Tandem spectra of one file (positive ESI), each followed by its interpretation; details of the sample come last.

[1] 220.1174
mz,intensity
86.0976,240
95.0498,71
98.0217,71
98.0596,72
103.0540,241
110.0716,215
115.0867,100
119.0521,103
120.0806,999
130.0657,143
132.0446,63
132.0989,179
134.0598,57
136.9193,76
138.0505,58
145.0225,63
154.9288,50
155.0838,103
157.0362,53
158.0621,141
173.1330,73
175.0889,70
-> Ion formula probably C9H18NO5+. This scan alone may not settle the call. RT = 82 s.
Fragment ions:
m/z 95.0498 C6H7O+
m/z 98.0596 C5H8NO+
m/z 103.0540 C8H7+
m/z 120.0806 C8H10N+
m/z 130.0657 C9H8N+ (loss of H10O5)
m/z 132.0446 C8H6NO+ (loss of CH12O4)
m/z 134.0598 C8H8NO+ (loss of CH10O4)

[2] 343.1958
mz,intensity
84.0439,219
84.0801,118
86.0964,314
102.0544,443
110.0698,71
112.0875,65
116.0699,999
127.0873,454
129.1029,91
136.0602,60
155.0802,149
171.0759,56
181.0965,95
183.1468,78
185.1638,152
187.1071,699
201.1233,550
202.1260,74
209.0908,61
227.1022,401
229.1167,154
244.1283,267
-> Likely formula C15H26N4O5 ([M+H]+, ion C15H27N4O5+). RT = 80 s.
Fragment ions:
m/z 84.0439 C4H6NO+
m/z 84.0801 C5H10N+
m/z 86.0964 C5H12N+
m/z 102.0544 C4H8NO2+
m/z 112.0875 C5H10N3+
m/z 116.0699 C5H10NO2+
m/z 127.0873 C6H11N2O+
m/z 129.1029 C6H13N2O+
m/z 136.0602 C4H10NO4+
m/z 171.0759 C7H11N2O3+
m/z 181.0965 C9H13N2O2+
m/z 185.1638 C10H21N2O+
m/z 187.1071 C8H15N2O3+
m/z 201.1233 C9H17N2O3+
m/z 209.0908 C10H13N2O3+
m/z 227.1022 C10H15N2O4+
m/z 244.1283 C10H18N3O4+ (loss of C5H9NO)

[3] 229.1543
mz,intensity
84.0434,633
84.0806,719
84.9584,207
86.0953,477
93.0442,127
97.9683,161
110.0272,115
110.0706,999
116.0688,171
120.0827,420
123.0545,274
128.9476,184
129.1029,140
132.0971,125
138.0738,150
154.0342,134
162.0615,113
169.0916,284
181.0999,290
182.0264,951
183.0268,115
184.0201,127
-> Ion formula probably C11H21N2O3+. This scan alone may not settle the call. Some main peaks are unassigned, so the spectrum may be mixed. RT = 79 s

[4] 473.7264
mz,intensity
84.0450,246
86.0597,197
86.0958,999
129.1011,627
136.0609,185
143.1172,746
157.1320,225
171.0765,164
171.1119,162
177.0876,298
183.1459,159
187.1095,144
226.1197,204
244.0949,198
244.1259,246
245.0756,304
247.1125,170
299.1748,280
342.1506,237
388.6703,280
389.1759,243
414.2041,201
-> By mass alone: 86.0958 C5H12N+, 86.0597 C4H8NO+, 84.0450 C4H6NO+. Commonly read as 86.0958 (leucine or isoleucine immonium), 84.0450 (glutamate or glutamine fragment), though other structures fit. Formula: undetermined. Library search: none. RT = 79 s

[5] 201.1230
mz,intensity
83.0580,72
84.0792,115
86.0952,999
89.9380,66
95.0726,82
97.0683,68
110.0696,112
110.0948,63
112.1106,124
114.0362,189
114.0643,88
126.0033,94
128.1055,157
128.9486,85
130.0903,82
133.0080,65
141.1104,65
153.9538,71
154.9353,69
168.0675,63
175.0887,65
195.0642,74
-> Ion formula probably C9H17N2O3+. This scan alone may not settle the call. RT = 84 s

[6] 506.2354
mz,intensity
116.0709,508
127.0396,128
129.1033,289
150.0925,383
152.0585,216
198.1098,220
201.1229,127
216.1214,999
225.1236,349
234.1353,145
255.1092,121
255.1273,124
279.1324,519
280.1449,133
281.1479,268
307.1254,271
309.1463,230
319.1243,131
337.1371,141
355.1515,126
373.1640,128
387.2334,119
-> Ion formula probably C21H36N3O11+. This scan alone may not settle the call. RT = 83 s.
Fragment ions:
m/z 116.0709 C5H10NO2+
m/z 127.0396 C6H7O3+
m/z 152.0585 C7H8N2O2+•
m/z 201.1229 C9H17N2O3+
m/z 225.1236 C11H17N2O3+
m/z 234.1353 C13H18N2O2+•
m/z 255.1092 C12H17NO5+•
m/z 279.1324 C14H19N2O4+
m/z 280.1449 C19H20O2+•
m/z 281.1479 C14H21N2O4+
m/z 319.1243 C10H23O11+
m/z 355.1515 C16H23N2O7+
m/z 373.1640 C19H23N3O5+•

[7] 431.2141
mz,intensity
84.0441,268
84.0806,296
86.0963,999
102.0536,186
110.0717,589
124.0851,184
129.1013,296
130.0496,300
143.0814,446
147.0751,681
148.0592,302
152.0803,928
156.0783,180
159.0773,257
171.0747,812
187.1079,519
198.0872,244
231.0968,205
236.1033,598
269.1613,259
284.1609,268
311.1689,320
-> Neutral losses: C6H10O5 to 269.1613. By mass alone: 143.0814 C6H11N2O2+, 130.0496 C5H8NO3+, 86.0963 C5H12N+, 84.0806 C5H10N+, 84.0441 C4H6NO+. Commonly read as 86.0963 (leucine or isoleucine immonium), 84.0806 (lysine or pipecolate immonium), 84.0441 (glutamate or glutamine fragment), though other structures fit. Formula: undetermined. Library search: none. RT = 79 s

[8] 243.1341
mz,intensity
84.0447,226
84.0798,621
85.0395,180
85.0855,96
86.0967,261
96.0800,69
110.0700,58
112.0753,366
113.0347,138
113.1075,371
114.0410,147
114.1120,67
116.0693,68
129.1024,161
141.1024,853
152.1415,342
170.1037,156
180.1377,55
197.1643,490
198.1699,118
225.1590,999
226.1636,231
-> Likely formula C11H18N2O4 ([M+H]+, ion C11H19N2O4+). Likely class: Carboxylic acids and derivatives. RT = 83 s.
Fragment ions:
m/z 84.0447 C4H6NO+
m/z 84.0798 C5H10N+
m/z 85.0395 C3H5N2O+
m/z 86.0967 C5H12N+
m/z 96.0800 C6H10N+
m/z 112.0753 C6H10NO+
m/z 113.0347 C4H5N2O2+
m/z 113.1075 C6H13N2+
m/z 129.1024 C6H13N2O+
m/z 141.1024 C7H13N2O+

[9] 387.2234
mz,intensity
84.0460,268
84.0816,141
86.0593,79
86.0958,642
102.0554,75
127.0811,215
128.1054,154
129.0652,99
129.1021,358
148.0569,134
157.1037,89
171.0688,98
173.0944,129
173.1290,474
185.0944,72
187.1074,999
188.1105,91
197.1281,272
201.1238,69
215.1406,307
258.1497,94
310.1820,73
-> Ion formula probably C17H31N4O6+. RT = 78 s.
Fragment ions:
m/z 84.0816 C5H10N+
m/z 86.0593 C4H8NO+
m/z 86.0958 C5H12N+
m/z 102.0554 C4H8NO2+
m/z 129.0652 C5H9N2O2+
m/z 129.1021 C6H13N2O+
m/z 173.0944 C10H11N3+•
m/z 173.1290 C8H17N2O2+
m/z 187.1074 C8H15N2O3+
m/z 197.1281 C10H17N2O2+
m/z 201.1238 C9H17N2O3+
m/z 258.1497 C16H20NO2+

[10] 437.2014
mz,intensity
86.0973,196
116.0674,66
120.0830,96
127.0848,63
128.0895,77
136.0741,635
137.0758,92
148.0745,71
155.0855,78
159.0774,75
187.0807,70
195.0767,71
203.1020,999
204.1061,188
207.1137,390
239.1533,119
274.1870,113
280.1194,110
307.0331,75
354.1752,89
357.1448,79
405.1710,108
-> Ion formula probably C20H29N4O7+. This scan alone may not settle the call. RT = 86 s.
Fragment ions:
m/z 86.0973 C5H12N+
m/z 136.0741 C6H8N4+•
m/z 155.0855 C12H11+
m/z 195.0767 C9H11N2O3+
m/z 203.1020 C8H15N2O4+
m/z 207.1137 C11H15N2O2+
m/z 239.1533 C16H19N2+
m/z 280.1194 C14H18NO5+
m/z 357.1448 C19H21N2O5+ (loss of CH8N2O2)

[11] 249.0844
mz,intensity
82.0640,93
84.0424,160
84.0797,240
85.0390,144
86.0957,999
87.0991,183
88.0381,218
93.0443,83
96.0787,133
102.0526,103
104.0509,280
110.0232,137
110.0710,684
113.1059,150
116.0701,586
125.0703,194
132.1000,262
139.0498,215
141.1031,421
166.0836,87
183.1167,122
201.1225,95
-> Likely formula C10H14N2O4 ([M+Na]+, ion C10H14N2NaO4+). This scan alone may not settle the call. RT = 84 s.
Fragment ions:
m/z 84.0424 C2H7NNaO+
m/z 85.0390 C3H5N2O+
m/z 86.0957 C5H12N+
m/z 93.0443 C5H5N2+
m/z 96.0787 C4H11NNa+
m/z 110.0232 C5H4NO2+
m/z 116.0701 C5H10NO2+
m/z 125.0703 C6H9N2O+
m/z 139.0498 C6H7N2O2+
m/z 141.1031 C7H13N2O+
m/z 166.0836 C7H13NNaO2+ (loss of C3HNO2)
Possible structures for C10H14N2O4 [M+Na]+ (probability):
28% Carbidopa, CC(Cc1ccc(O)c(O)c1)(NN)C(=O)O
8% Porphobilinogen, NCc1[nH]cc(CCC(=O)O)c1CC(=O)O
64% none of these

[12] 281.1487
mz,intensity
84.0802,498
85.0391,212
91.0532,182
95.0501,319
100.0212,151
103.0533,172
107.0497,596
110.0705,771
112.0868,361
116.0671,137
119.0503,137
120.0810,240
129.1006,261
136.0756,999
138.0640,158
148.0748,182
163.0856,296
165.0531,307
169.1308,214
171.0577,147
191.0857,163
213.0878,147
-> The ion is C14H21N2O4+. This scan alone may not settle the call. RT = 81 s

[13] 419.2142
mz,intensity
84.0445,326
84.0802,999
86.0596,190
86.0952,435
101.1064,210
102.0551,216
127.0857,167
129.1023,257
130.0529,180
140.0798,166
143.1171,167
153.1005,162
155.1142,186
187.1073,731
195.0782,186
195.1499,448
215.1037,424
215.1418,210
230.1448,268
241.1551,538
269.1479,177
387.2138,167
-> By mass alone: 102.0551 C4H8NO2+, 101.1064 C5H13N2+, 86.0596 C4H8NO+, 84.0802 C5H10N+, 84.0445 C4H6NO+. Commonly read as 84.0802 (lysine or pipecolate immonium), 84.0445 (glutamate or glutamine fragment), though other structures fit. Formula: undetermined. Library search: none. RT = 79 s

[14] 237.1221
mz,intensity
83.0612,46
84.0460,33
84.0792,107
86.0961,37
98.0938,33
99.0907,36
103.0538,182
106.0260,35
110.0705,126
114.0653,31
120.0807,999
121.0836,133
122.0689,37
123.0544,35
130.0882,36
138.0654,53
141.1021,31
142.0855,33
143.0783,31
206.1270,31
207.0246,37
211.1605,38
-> Ion formula probably C12H17N2O3+. Likely class: Carboxylic acids and derivatives. RT = 81 s.
Fragment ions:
m/z 83.0612 C4H7N2+
m/z 103.0538 C8H7+
m/z 120.0807 C8H10N+

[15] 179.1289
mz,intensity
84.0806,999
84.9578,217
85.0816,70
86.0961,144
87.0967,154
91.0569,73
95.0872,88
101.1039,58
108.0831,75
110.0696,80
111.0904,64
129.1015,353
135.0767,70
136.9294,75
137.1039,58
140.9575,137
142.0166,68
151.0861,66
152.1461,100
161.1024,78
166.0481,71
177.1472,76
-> By mass alone: 86.0961 C5H12N+, 84.0806 C5H10N+. Commonly read as 84.0806 (lysine or pipecolate immonium), though other structures fit. Formula: undetermined. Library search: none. RT = 81 s

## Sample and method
Instrument: maXis
Study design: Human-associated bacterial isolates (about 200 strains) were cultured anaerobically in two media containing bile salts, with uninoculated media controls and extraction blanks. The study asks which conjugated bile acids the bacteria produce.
Run details: time: 72 h anaerobic incubation; run type: medium control; medium: reinforced clostridial medium with bile salts; strain: Enterococcus faecium E417; method: polar C18 reverse phase, positive ESI, maXis Q-ToF; extract: methanol
Title: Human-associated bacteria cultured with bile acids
